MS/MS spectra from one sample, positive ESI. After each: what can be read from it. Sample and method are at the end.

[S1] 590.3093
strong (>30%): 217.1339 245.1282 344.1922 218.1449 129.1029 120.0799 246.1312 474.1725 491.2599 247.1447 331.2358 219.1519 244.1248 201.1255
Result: Formula: undetermined. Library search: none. Retention 6.0 min.

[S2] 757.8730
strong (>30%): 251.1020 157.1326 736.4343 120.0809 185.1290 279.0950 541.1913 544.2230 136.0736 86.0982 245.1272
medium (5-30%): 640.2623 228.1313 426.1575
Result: Formula: undetermined. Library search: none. Retention 6.1 min.

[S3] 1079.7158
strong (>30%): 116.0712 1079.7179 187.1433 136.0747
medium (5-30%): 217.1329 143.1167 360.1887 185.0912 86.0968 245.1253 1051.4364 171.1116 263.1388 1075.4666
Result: Low-mass fragments fit 116.0712 C5H10NO2+, 86.0968 C5H12N+. Possible markers: 86.0968 (leucine or isoleucine immonium). Formula: undetermined. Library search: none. Retention 6.1 min.

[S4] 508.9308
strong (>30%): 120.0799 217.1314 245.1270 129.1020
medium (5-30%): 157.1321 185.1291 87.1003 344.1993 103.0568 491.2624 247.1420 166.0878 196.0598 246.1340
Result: Formula: undetermined. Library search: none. Retention 6.1 min.

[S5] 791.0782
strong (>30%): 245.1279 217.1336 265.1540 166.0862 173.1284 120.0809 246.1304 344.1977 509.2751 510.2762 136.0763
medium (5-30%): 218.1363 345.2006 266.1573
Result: Low-mass fragments fit 136.0763 C8H10NO+. Possible markers: 136.0763 (tyrosine immonium). Formula: undetermined. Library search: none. Retention 6.1 min.

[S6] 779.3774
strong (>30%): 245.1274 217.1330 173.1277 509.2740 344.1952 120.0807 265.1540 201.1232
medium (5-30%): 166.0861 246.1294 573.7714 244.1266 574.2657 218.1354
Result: Formula: undetermined. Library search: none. Retention 6.2 min.

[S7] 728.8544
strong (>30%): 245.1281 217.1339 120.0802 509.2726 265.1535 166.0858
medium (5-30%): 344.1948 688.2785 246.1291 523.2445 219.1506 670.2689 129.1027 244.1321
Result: Formula: undetermined. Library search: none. Retention 6.2 min.

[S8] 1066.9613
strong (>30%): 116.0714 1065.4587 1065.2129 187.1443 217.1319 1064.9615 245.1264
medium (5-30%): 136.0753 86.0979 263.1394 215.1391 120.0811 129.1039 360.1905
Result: Low-mass fragments fit 116.0714 C5H10NO2+. Formula: undetermined. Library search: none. Retention 6.3 min.

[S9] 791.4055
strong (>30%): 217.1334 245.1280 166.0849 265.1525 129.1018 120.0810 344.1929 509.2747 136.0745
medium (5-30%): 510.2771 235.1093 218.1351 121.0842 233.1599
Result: Formula: undetermined. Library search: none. Retention 6.3 min.

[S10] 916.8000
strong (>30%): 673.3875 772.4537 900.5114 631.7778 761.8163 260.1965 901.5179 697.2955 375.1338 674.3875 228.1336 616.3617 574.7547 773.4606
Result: Formula: undetermined. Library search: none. Retention 6.3 min.

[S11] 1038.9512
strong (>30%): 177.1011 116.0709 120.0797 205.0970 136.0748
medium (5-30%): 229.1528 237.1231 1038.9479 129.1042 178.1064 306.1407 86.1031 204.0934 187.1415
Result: Low-mass fragments fit 116.0709 C5H10NO2+. Formula: undetermined. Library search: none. Retention 6.6 min.

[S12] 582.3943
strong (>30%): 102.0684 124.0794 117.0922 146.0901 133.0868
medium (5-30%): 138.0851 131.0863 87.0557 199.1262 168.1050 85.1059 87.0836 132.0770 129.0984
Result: Low-mass fragments fit 131.0863 C10H11+, 87.0557 C3H7N2O+. Formula: undetermined. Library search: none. Retention 6.8 min.

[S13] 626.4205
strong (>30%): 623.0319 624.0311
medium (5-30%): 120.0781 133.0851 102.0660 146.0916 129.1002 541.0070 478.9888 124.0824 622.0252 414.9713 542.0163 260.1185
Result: Low-mass fragments fit 146.0916 C5H12N3O2+, 102.0660 C3H8N3O+. Formula: undetermined. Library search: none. Retention 6.8 min.

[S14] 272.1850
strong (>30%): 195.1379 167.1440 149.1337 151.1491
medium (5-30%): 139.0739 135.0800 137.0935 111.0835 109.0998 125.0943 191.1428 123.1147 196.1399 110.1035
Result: Best ion formula, uncertain: C14H26NO4+. This ion alone may not settle the call. Retention 7.1 min.

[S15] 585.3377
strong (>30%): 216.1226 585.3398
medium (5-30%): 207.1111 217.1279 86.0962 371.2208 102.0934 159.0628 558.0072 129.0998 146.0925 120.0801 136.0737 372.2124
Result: Low-mass fragments fit 86.0962 C5H12N+. Possible markers: 86.0962 (leucine or isoleucine immonium). Formula: undetermined. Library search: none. Retention 7.2 min.

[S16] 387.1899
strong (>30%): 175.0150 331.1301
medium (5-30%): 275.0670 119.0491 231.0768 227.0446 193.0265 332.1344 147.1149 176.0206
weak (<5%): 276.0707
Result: Best ion formula, uncertain: C19H32O6P+. Confidence 0.66. Retention 7.8 min.
Annotated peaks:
- 119.0491 = C8H7O+
- 175.0150 = C6H8O4P+
- 193.0265 = C6H10O5P+ (C13H22O lost)
- 231.0768 = C10H16O4P+ (C9H16O2 lost)
- 275.0670 = C11H16O6P+ (C8H16 lost)
- 331.1301 = C15H24O6P+ (C4H8 lost)
Chance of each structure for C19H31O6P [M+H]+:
- 0.18 CC(C)(C)c1ccc(OP2(=O)OCC(CO)(CO)CO2)c(C(C)(C)C)c1 (in silico)
- 0.82 other

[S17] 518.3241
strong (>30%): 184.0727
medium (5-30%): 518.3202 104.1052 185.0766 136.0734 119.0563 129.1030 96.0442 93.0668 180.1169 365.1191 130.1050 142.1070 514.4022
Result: Tentatively the lipid LPC 18:3 (C26H48NO7P, [M+H]+). Confidence 0.59. Retention 8.2 min.
Annotated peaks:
- 96.0442 = C5H6NO+
- 184.0727 = C5H15NO4P+
- 518.3202 = C26H49NO7P+ precursor

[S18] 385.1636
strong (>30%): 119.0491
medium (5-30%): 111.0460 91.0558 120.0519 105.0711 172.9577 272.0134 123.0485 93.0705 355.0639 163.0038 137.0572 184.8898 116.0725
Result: Best ion formula, uncertain: C22H25O6+. Confidence 0.60. Retention 8.3 min.
Annotated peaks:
- 93.0705 = C7H9+
- 119.0491 = C8H7O+

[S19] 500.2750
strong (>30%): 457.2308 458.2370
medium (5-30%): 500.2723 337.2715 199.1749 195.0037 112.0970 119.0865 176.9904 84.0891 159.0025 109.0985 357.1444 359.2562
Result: Tentatively the lipid LPE 18:2 (C23H44NO7P, [M+Na]+). Confidence 0.58. Retention 8.4 min.
Annotated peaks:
- 195.0037 = C3H9NaO6P+
- 337.2715 = C19H38NaO3+ (C4H6NO4P lost)
- 357.1444 = C15H27NaO6P+ (C8H17NO lost)
- 359.2562 = C21H36NaO3+ (C2H8NO4P lost)
- 457.2308 = C21H39NaO7P+ (C2H5N lost)
- 500.2723 = C23H44NNaO7P+ precursor

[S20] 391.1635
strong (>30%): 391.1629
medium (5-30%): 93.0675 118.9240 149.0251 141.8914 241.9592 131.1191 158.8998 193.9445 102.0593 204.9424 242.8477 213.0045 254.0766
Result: Best ion formula, uncertain: C21H24N2NaO4+. This ion alone may not settle the call. Retention 8.6 min.

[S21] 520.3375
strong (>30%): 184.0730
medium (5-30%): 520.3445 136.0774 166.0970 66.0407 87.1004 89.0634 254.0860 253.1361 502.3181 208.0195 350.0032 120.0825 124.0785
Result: Best ion formula, uncertain: C26H51NO7P+. Class: Glycerophospholipids. Confidence 0.57. Retention 8.6 min.
Annotated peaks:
- 184.0730 = C5H15NO4P+
- 520.3445 = C26H51NO7P+ precursor

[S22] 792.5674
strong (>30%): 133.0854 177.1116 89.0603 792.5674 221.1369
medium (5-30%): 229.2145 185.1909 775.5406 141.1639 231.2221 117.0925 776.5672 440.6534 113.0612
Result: Ion C38H82NO15+, likely [M+NH4]+ of C38H78O15; structure open. Confidence 0.74. Retention 8.7 min.
Annotated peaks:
- 89.0603 = C4H9O2+
- 133.0854 = C6H13O3+
- 141.1639 = C10H21+
- 177.1116 = C8H17O4+
- 185.1909 = C12H25O+
- 775.5406 = C38H79O15+ (NH3 lost)
- 792.5674 = C38H82NO15+ precursor
Chance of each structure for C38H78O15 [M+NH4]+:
- 0.22 CCCCCCCCCCOCCOCCOCCOCCOCCOCCOCCOCCOCCOCCOCCOCCOCCOCCO
- 0.78 other

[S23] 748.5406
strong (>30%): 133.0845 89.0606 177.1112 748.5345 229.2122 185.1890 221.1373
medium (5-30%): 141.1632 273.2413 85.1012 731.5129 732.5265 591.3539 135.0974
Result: Neutral losses: NH3 to 731.5129. Low-mass fragments fit 141.1632 C10H21+, 89.0606 C4H9O2+, 85.1012 C6H13+. Possible markers: 89.0606 (polyethylene glycol unit). Formula: undetermined. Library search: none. Retention 8.7 min.

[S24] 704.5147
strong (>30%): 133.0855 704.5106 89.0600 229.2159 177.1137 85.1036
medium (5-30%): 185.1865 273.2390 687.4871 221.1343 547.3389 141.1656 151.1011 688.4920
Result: Neutral losses: NH3 to 687.4871. Low-mass fragments fit 89.0600 C4H9O2+. Possible markers: 89.0600 (polyethylene glycol unit). Formula: undetermined. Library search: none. Retention 8.7 min.

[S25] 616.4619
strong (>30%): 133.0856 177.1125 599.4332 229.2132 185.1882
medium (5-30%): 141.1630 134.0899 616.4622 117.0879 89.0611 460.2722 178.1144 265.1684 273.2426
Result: Ion C30H66NO11+, likely [M+NH4]+ of C30H62O11; structure open. Class: Organooxygen compounds. Confidence 0.74. Retention 8.8 min.
Annotated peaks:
- 133.0856 = C6H13O3+
- 141.1630 = C10H21+
- 177.1125 = C8H17O4+
- 265.1684 = C15H23NO3+•
- 273.2426 = C16H33O3+
- 599.4332 = C30H63O11+ (NH3 lost)
- 616.4622 = C30H66NO11+ precursor
Chance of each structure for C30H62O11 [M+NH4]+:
- 0.32 CCCCCCCCCCOCCOCCOCCOCCOCCOCCOCCOCCOCCOCCO
- 0.68 other

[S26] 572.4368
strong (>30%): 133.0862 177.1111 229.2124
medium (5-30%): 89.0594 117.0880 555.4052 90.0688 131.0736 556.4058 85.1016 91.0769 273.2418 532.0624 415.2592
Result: Tentatively CCCCCCCCCCOCCOCCOCCOCCOCCOCCOCCOCCOCCO or a related isomer (C28H58O10, [M+NH4]+). Retention 8.8 min.

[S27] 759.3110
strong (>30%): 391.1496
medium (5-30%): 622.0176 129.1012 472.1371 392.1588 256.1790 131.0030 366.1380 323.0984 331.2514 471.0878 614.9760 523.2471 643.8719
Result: Formula: undetermined. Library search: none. Retention 8.9 min.

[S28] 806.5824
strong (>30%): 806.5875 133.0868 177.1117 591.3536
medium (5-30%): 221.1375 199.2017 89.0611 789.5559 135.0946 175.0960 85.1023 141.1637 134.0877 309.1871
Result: Ion C39H84NO15+, likely [M+NH4]+ of C39H80O15; structure open. Retention 9.1 min.

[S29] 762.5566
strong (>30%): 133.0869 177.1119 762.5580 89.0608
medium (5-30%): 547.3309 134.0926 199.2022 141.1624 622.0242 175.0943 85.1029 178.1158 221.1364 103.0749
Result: Best ion formula, uncertain: C37H80NO14+. Retention 9.1 min.

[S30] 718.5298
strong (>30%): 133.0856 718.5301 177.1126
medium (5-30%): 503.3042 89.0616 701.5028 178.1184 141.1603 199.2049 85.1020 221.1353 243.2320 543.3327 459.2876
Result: Ion C35H76NO13+, likely [M+NH4]+ of C35H72O13; structure open. Class: Organooxygen compounds. Confidence 0.74. Retention 9.1 min.
Annotated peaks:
- 85.1020 = C6H13+
- 133.0856 = C6H13O3+
- 177.1126 = C8H17O4+
- 199.2049 = C13H27O+
- 243.2320 = C15H31O2+
- 503.3042 = C22H47O12+
- 701.5028 = C35H73O13+ (NH3 lost)
- 718.5301 = C35H76NO13+ precursor
Chance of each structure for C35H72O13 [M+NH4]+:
- 0.22 CCCCCCCCCCCOCCOCCOCCOCCOCCOCCOCCOCCOCCOCCOCCOCCO
- 0.78 other

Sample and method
Source: Solanum tuberosum
MS platform: maXis Impact
Treatment: Baked
Strain: All Red
Material: potato tuber
Method: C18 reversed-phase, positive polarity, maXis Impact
Flesh color: Red
Dataset: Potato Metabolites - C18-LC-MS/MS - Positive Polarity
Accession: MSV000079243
